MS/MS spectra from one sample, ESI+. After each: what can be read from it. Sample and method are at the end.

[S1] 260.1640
260.1636  53 C16H22NO2+ (precursor)
207.0584  4
189.0734  10
188.0698  22 C11H10NO2+
186.0532  5
184.0957  7
176.0684  9
175.0618  100
158.0636  4
147.0662  27
146.0591  18 C9H8NO+
133.0502  7
130.0637  8
117.0532  4
104.0489  4 C7H6N+
93.0157  5
88.8737  5
81.8841  4
Call: [M+H]+ of C16H21NO2; a weak lead is 2-heptyl-3-hydroxy-4(1H)-Quinolone, CCCCCCCc1nc2ccccc2c(O)c1O or something close to it. A better scan would help confirm this. (p = 0.53). Eluted at 708 s.
Ranked candidates for C16H21NO2 [M+H]+: 2-heptyl-3-hydroxy-4(1H)-Quinolone, CCCCCCCc1nc2ccccc2c(O)c1O 39%; something else 61%

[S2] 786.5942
784.5757  12
689.6470  16
618.5515  10
616.5557  11
468.9982  11
385.3161  11
260.1665  11 C16H22NO2+
251.1811  10 C19H23+
235.7825  12
233.1751  13 C12H25O4+
203.1300  13
200.1263  10
194.1424  11
185.0783  14
184.0734  100
125.1371  11
97.0618  10
87.0453  15 C4H7O2+
Call: The ion is C44H85NO8P+. A better scan would help confirm this. (p = 0.90). Eluted at 657 s.

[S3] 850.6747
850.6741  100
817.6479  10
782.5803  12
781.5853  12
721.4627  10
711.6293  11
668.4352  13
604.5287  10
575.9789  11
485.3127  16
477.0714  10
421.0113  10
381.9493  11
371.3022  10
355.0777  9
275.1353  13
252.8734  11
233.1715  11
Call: Ion formula probably C48H93NNaO9+. This ion alone may not settle the call. Eluted at 772 s.

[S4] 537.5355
363.7827  5
336.8036  4
300.3135  6
299.3041  29 C18H39N2O+
284.2889  5
283.2818  28
282.2780  100 C18H36NO+
281.2943  20 C18H37N2+
278.7939  4
271.2711  4
264.2688  9 C18H34N+
260.1765  4
256.2603  4
254.2450  5
201.1120  5
151.8746  4
109.1021  9 C8H13+
85.0130  4
Call: [M+H]+ of C34H68N2O2; a weak lead is N-[2-(hexadecanoylamino)ethyl]hexadecanamide, CCCCCCCCCCCCCCCC(=O)NCCNC(=O)CCCCCCCCCCCCCCC or something close to it. Class: Fatty Acyls. (p = 0.62). Eluted at 658 s.
Ranked candidates for C34H68N2O2 [M+H]+: N-[2-(hexadecanoylamino)ethyl]hexadecanamide, CCCCCCCCCCCCCCCC(=O)NCCNC(=O)CCCCCCCCCCCCCCC 62%; something else 38%

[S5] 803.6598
661.7238  6
661.6222  13
616.8925  6
545.5903  5
513.8065  5
506.3584  6 C26H53NO6P+
480.2499  6
384.0808  7
348.8865  6
310.2815  5
278.8005  6
216.9215  6
198.8659  5
186.0823  6
185.0752  12
184.0725  100
109.1000  9 C8H13+
73.8987  6
Call: A weak lead: SM 40:1;O3, C45H91N2O7P, [M+H]+. A better scan would help confirm this. (p = 0.68). Eluted at 797 s.

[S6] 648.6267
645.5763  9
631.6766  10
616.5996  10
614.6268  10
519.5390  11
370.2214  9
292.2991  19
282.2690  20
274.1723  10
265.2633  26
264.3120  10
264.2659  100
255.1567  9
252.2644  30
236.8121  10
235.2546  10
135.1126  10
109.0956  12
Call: Ion formula probably C42H82NO3+. Some main peaks are unassigned, so the spectrum may be mixed. Eluted at 759 s.

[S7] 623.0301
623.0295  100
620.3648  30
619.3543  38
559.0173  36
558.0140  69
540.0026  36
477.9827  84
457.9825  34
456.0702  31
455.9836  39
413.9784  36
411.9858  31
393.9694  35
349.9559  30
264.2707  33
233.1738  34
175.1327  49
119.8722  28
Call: Mass differences fit CH2O2 + H2O to 559.0173. Eluted at 697 s.

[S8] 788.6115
693.0167  8
606.5510  11
605.5509  19 C39H73O4+
554.7146  7
511.2232  8
506.3716  8
341.3090  8
339.2921  9
309.1814  8 C14H30O5P+
262.2262  8
225.0147  9 C6H10O7P+
185.0761  12
184.0717  100
166.1030  10
154.0257  9 C3H9NO4P+
137.1330  8 C10H17+
104.8931  7
86.0941  7
Call: Ion formula probably C44H87NO8P+. (p = 0.58). Eluted at 801 s.

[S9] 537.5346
537.5309  3 C34H69N2O2+ (precursor)
499.2767  5
453.7812  3
365.1756  3
310.3090  4
309.1060  5
300.3103  3
299.3056  14 C18H39N2O+
284.2866  4
283.3184  3
283.2817  18
282.3282  3
282.2794  100 C18H36NO+
281.2952  20 C18H37N2+
264.2664  5 C18H34N+
256.2602  2
253.0541  4
91.0533  2
Call: [M+H]+ of C34H68N2O2; a weak lead is N-[2-(hexadecanoylamino)ethyl]hexadecanamide, CCCCCCCCCCCCCCCC(=O)NCCNC(=O)CCCCCCCCCCCCCCC or something close to it. Class: Fatty Acyls. (p = 0.64). Eluted at 622 s.
Ranked candidates for C34H68N2O2 [M+H]+: N-[2-(hexadecanoylamino)ethyl]hexadecanamide, CCCCCCCCCCCCCCCC(=O)NCCNC(=O)CCCCCCCCCCCCCCC 64%; something else 36%

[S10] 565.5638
562.5389  15
481.9410  16
399.1817  11
327.3348  23 C20H43N2O+
312.3224  19
311.3667  11 C22H47+
311.3102  24
310.3097  62 C20H40NO+
309.3241  66 C20H41N2+
299.3013  20
295.1509  15
284.3008  16
283.2805  35
282.2801  100 C18H36NO+
281.2940  18 C18H37N2+
207.0839  12
202.9028  13
171.1752  13 C11H23O+
Call: [M+H]+ of C36H72N2O2; a weak lead is N-[2-(hexadecanoylamino)ethyl]octadecanamide, CCCCCCCCCCCCCCCCCC(=O)NCCNC(=O)CCCCCCCCCCCCCCC or something close to it. A better scan would help confirm this. (p = 0.69). Eluted at 600 s.
Ranked candidates for C36H72N2O2 [M+H]+: N-[2-(hexadecanoylamino)ethyl]octadecanamide, CCCCCCCCCCCCCCCCCC(=O)NCCNC(=O)CCCCCCCCCCCCCCC 69%; something else 31%

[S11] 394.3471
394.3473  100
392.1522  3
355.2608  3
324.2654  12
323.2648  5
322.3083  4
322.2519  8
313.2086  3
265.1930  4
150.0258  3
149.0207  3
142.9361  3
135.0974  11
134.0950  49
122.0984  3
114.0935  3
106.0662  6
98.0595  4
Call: C28H44N+; most likely C28H43N as [M+H]+. No structure assigned. Eluted at 632 s.

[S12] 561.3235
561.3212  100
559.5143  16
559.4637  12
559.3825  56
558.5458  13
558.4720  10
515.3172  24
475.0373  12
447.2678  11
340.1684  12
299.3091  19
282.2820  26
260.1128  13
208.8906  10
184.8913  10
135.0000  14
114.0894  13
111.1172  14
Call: Mass differences fit CH2O2 to 515.3172. Fragments with one fitting formula: 111.1172 C8H15+. Eluted at 690 s.

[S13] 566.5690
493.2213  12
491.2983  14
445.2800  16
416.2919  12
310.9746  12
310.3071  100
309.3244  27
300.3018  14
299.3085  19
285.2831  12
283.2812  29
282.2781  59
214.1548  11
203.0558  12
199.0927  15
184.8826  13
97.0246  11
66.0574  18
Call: Ion formula probably C36H73N2O2+. The selected precursor is its M+1 isotope peak. Eluted at 674 s.

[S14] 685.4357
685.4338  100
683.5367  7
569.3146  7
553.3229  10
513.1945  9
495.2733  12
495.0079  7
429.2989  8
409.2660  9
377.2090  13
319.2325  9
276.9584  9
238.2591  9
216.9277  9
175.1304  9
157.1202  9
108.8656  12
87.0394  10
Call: The ion is C42H63NaO4P+. This ion alone may not settle the call. Eluted at 772 s.

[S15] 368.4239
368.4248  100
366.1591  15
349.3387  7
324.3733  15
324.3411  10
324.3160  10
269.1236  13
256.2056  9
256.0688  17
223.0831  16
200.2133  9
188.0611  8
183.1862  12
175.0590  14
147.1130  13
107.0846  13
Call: Ion formula probably C25H54N+. A better scan would help confirm this. Eluted at 649 s.

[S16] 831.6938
831.6942  9 C47H96N2O7P+ (precursor)
829.6730  6
690.6501  7 C41H89NO4P+
689.6361  9
630.6129  7
551.2650  6
283.0184  8
282.2948  5
264.2671  14 C18H34N+
255.9073  5
224.7793  5
216.9186  8
185.0742  14
184.0726  100
122.1005  5
104.1006  6
82.9544  6
65.9978  5 C3NO+
Call: Probably SM 42:1;O3, C47H95N2O7P, as [M+H]+. (p = 0.74). Eluted at 797 s.

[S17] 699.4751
605.6264  9
605.5532  29
577.5198  8
563.5012  12
534.8112  9
487.3239  11
466.3635  9 C24H53NO5P+
456.3596  9 C26H51NO3P+
329.1927  9
273.1896  8
263.2346  15 C13H31N2O3+
234.1769  9
233.1772  10
212.0827  10
186.1248  25
186.0523  9 C4H13NO5P+
184.0720  100
157.1100  11
Call: Ion formula probably C37H68N2O8P+. Eluted at 544 s.

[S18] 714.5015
578.5281  9
577.5207  100 C37H69O4+
576.5054  9
575.4937  12
574.5079  10
573.4860  15 C37H65O4+
551.5052  9 C35H67O4+
313.2709  9
265.2465  11
263.2412  9
253.1260  9
184.0723  11
164.0084  27
131.0722  9
121.1009  9 C9H13+
104.1087  9
95.0843  9 C7H11+
85.0991  8
Call: Ion formula probably C39H73NO8P+. A better scan would help confirm this. (p = 0.68). Eluted at 796 s.

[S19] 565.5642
563.3724  10
562.3592  12
517.3272  10
347.9691  9
336.9884  11
312.3184  9
311.3163  15
310.3094  35 C20H40NO+
309.3242  19 C20H41N2+
300.3333  10
300.3058  11
299.3070  10 C18H39N2O+
283.2822  25
282.2778  100 C18H36NO+
264.2635  10
252.9483  10
200.8553  11
185.8486  10
Call: Ion formula probably C36H73N2O2+. A better scan would help confirm this. (p = 0.80). Eluted at 675 s.
Ranked candidates for C36H72N2O2 [M+H]+: N-[2-(hexadecanoylamino)ethyl]octadecanamide, CCCCCCCCCCCCCCCCCC(=O)NCCNC(=O)CCCCCCCCCCCCCCC 23%; N-[4-(hexadecanoylamino)butyl]hexadecanamide, CCCCCCCCCCCCCCCC(=O)NCCCCNC(=O)CCCCCCCCCCCCCCC 7%; something else 70%

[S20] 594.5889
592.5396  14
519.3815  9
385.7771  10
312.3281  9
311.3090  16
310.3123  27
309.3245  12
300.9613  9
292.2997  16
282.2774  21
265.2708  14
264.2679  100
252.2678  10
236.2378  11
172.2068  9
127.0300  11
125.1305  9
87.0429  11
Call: Fragments with one fitting formula: 172.2068 C11H26N+, 87.0429 C4H7O2+. Eluted at 644 s.

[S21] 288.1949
288.1945  74
286.1872  6
215.1186  6
200.0729  6
189.0730  13
188.0712  24 C11H10NO2+
187.0602  9
186.0983  7
186.0541  13
176.0659  14
175.0622  100
158.0547  7
148.0712  10
147.0659  15
146.0570  29
135.0689  5
130.0636  5
104.0457  6
Call: The ion is C18H26NO2+. A better scan would help confirm this. (p = 0.96). Eluted at 672 s.

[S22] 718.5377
578.5187  18
577.5206  100 C37H69O4+
575.1863  15
546.8723  14
479.0960  14
457.2774  15
339.2810  18
314.2774  15
265.2519  18 C18H33O+
203.1270  17 C10H19O4+
184.0750  29
174.1164  15
163.1469  19 C12H19+
145.0806  16
137.0143  14
132.1097  16
120.9609  16
82.0731  23
Call: Ion formula probably C39H77NO8P+. Class: Glycerophospholipids. (p = 0.89). Eluted at 683 s.

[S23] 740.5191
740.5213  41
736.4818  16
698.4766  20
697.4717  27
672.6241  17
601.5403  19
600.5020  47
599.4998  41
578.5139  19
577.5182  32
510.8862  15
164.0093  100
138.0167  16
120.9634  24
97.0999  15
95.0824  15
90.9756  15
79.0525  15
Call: C39H76NNaO8P+; most likely C39H76NO8P as [M+Na]+. No structure assigned. Eluted at 788 s.

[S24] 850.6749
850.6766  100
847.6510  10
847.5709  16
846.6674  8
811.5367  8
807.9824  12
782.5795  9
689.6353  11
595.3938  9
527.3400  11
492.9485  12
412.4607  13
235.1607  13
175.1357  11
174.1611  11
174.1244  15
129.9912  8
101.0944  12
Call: The ion is C48H93NNaO9+. This ion alone may not settle the call. Eluted at 740 s.

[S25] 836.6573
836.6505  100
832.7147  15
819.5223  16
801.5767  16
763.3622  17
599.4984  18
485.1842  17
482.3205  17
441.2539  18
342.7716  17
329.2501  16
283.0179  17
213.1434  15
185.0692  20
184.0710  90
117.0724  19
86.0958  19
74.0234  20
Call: Fragments with one fitting formula: 86.0958 C5H12N+, 74.0234 C2H4NO2+. Eluted at 578 s.

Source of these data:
Acquired on: maXis
Run details: run type: blank
Project: CF Strains ASM Media
